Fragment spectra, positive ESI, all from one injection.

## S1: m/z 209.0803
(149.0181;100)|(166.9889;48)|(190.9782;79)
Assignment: Best ion formula, uncertain: C11H13O4+. Much of the strong signal is not assigned to this ion. It comes off at 888 s.

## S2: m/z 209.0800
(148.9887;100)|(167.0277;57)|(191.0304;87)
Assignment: Ion formula C11H13O4+; adduct and structure open. This scan alone may not settle the call. Much of the strong signal is not assigned to this ion. It comes off at 908 s.

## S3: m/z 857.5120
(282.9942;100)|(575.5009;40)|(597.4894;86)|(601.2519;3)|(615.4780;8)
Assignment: Best ion formula, uncertain: C43H79NaO13P+. It comes off at 917 s.

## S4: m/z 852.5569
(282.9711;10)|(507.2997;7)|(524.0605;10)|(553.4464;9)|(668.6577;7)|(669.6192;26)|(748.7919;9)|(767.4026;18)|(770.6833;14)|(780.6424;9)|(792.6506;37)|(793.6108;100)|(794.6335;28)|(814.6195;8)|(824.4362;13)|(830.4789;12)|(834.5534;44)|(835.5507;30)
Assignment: Best ion formula, uncertain: C43H83NO13P+. Another ion of the same compound would help confirm this. Much of the strong signal is not assigned to this ion. It comes off at 920 s.

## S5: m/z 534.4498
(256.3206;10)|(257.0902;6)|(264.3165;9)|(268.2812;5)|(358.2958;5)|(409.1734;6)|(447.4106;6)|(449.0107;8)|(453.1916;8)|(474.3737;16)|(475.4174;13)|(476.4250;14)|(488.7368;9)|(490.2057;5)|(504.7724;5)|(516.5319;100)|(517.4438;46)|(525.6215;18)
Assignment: Best ion formula, uncertain: C33H60NO4+. It comes off at 923 s.

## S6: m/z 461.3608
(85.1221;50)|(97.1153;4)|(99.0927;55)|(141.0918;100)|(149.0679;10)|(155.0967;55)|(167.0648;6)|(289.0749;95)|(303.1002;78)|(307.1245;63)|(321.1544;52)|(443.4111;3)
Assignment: Best ion formula, uncertain: C29H49O4+. This scan alone may not settle the call. Much of the strong signal is not assigned to this ion. It comes off at 960 s.

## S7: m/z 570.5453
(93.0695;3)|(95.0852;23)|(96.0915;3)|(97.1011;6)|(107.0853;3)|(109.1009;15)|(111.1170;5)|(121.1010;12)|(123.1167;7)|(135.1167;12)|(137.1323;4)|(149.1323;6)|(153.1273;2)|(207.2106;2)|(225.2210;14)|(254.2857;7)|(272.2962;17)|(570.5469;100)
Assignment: Low-mass fragments fit 153.1273 C10H17O+, 149.1323 C11H17+, 137.1323 C10H17+, 135.1167 C10H15+, 123.1167 C9H15+, 121.1010 C9H13+, 111.1170 C8H15+, 109.1009 C8H13+, 107.0853 C8H11+, 97.1011 C7H13+, 95.0852 C7H11+, 93.0695 C7H9+. No formula scored well. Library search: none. It comes off at 963 s.

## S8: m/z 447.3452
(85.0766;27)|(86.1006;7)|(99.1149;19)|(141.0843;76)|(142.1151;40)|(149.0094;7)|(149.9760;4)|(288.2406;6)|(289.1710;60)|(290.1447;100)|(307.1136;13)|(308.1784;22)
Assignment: Best ion formula, uncertain: C28H47O4+. This scan alone may not settle the call. Much of the strong signal is not assigned to this ion. It comes off at 965 s.

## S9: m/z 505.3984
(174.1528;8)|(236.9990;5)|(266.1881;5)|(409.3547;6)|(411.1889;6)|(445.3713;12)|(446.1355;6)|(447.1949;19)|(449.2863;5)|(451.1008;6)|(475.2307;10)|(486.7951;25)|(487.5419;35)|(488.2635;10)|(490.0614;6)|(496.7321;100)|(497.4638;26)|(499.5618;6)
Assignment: Best ion formula, uncertain: C30H53N2O4+. This scan alone may not settle the call. Much of the strong signal is not assigned to this ion. It comes off at 966 s.

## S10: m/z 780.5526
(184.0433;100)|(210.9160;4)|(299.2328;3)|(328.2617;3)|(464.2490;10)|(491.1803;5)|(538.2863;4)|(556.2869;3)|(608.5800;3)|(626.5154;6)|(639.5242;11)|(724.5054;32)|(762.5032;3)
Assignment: Tentatively the lipid PC 36:5 (C44H79NO8P, [M]+). This scan alone may not settle the call. It comes off at 967 s.

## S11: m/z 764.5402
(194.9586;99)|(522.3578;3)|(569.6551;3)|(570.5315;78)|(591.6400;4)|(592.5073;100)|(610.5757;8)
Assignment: Best ion formula, uncertain: C40H79NO10P+. This scan alone may not settle the call. It comes off at 970 s.

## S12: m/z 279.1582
(149.0230;100) C8H5O3+
Assignment: Likely formula C16H22O4 ([M+H]+, ion C16H23O4+). It comes off at 974 s.
Candidates for C16H22O4 [M+H]+, with the chance of each: Dibutyl phthalate, CCCCOC(=O)c1ccccc1C(=O)OCCCC 0.27; Diisobutyl phthalate, CC(C)COC(=O)c1ccccc1C(=O)OCC(C)C 0.07; Octyl hydrogen phthalate, CCCCCCCCOC(=O)c1ccccc1C(=O)O 0.07; not listed 0.59

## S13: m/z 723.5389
(146.9817;12) C2H5NaO4P+|(540.4745;100)|(664.4669;39) C36H68NNaO6P+ (loss of C3H9N)|(723.5409;4) C39H77N2NaO6P+ (precursor)
Assignment: Tentatively the lipid SM 34:2;O2 (C39H77N2O6P, [M+Na]+). It comes off at 980 s.

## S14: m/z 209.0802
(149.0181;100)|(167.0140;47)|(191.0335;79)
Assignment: Best ion formula, uncertain: C11H13O4+. This scan alone may not settle the call. Much of the strong signal is not assigned to this ion. It comes off at 989 s.

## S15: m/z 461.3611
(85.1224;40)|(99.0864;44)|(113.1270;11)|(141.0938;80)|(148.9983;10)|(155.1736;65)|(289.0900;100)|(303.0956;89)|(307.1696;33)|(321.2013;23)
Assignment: Best ion formula, uncertain: C29H49O4+. This scan alone may not settle the call. Much of the strong signal is not assigned to this ion. It comes off at 991 s.

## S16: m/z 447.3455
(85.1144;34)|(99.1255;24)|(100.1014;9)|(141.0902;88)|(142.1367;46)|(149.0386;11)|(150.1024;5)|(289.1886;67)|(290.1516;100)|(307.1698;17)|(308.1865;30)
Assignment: Best ion formula, uncertain: C28H47O4+. Much of the strong signal is not assigned to this ion. It comes off at 997 s.

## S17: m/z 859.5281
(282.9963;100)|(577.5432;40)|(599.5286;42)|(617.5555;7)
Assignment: Likely formula C43H81O13P ([M+Na]+, ion C43H81NaO13P+). This scan alone may not settle the call. It comes off at 1013 s.

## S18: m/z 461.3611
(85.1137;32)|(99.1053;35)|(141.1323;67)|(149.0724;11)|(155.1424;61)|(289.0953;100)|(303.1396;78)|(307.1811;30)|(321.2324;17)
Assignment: Best ion formula, uncertain: C29H49O4+. This scan alone may not settle the call. Much of the strong signal is not assigned to this ion. It comes off at 1014 s.

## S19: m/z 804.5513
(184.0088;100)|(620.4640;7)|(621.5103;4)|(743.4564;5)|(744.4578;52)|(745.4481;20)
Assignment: Best ion formula, uncertain: C46H79NO8P+. It comes off at 1017 s.

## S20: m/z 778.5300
(146.9817;54) C2H5NaO4P+|(184.0733;3)|(465.2375;3)|(573.4876;30) C37H65O4+|(595.4698;100)|(719.4616;52) C39H69NaO8P+ (loss of C3H9N)|(778.5356;28) C42H78NNaO8P+ (precursor)
Assignment: Best ion formula, uncertain: C42H78NNaO8P+. It comes off at 1019 s.

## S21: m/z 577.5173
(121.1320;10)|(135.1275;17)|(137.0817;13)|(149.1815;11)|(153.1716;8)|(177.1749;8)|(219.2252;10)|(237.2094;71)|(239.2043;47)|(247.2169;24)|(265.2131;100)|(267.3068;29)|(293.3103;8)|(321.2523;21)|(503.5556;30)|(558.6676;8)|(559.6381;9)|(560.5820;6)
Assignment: Ion formula C37H69O4+; adduct and structure open. This scan alone may not settle the call. It comes off at 1020 s.

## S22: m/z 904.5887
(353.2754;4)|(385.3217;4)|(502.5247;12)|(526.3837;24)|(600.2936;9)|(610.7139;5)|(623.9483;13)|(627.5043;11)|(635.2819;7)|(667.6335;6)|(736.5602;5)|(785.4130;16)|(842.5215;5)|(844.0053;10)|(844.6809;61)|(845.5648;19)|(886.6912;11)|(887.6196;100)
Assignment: Best ion formula, uncertain: C47H87NO13P+. This scan alone may not settle the call. Much of the strong signal is not assigned to this ion. It comes off at 1024 s.

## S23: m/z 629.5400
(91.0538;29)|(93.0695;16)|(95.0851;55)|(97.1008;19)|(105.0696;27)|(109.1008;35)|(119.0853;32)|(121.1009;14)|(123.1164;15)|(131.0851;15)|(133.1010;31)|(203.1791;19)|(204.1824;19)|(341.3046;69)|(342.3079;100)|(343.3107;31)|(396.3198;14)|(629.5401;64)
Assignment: Best ion formula, uncertain: C41H71O4+. What was isolated is the M+2 isotope of that ion. It comes off at 1030 s.

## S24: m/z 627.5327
(91.0538;18) C7H7+|(93.0694;11) C7H9+|(95.0851;29) C7H11+|(97.1007;10) C7H13+|(105.0696;17) C8H9+|(107.0852;7) C8H11+|(109.1008;18) C8H13+|(117.0696;8) C9H9+|(119.0853;24) C9H11+|(121.1009;10) C9H13+|(123.1166;11) C9H15+|(131.0852;9) C10H11+|(133.1010;19) C10H13+|(147.1166;9) C11H15+|(203.1792;20) C15H23+|(341.3044;100) C21H41O3+|(395.3148;10) C24H43O4+|(627.5337;39) C41H71O4+ (precursor)
Assignment: Best ion formula, uncertain: C41H71O4+. It comes off at 1030 s.

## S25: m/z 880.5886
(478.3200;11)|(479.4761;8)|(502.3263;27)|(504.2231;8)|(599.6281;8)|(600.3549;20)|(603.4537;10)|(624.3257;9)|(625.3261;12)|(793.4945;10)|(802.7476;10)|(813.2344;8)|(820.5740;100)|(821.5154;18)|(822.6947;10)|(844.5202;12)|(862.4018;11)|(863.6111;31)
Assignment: Best ion formula, uncertain: C45H87NO13P+. It comes off at 1042 s.

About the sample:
Organism or sample type: Homo sapiens
Mass spectrometer: LTQ Velos ETD
Clinical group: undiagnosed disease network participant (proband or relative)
Material: blood plasma
Method: LC-MS/MS lipidomics positive mode
Dataset: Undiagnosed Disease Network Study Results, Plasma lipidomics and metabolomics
